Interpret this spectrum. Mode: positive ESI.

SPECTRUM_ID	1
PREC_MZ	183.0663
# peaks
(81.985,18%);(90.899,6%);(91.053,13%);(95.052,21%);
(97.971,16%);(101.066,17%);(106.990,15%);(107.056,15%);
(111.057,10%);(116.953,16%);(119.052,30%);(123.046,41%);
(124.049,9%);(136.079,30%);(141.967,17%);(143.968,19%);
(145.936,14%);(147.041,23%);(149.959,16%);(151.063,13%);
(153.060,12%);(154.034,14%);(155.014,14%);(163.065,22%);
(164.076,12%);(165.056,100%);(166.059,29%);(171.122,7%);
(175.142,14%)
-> Ion formula probably C9H11O4+. Retention 24 s.

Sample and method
Organism or sample type: Homo sapiens
MS platform: maXis
This injection: method: electrospray ionization (positive), C18 reverse phase, maXis Impact; extract: ethanol-water (1:1); material: skin swab; clinical group: healthy
Study: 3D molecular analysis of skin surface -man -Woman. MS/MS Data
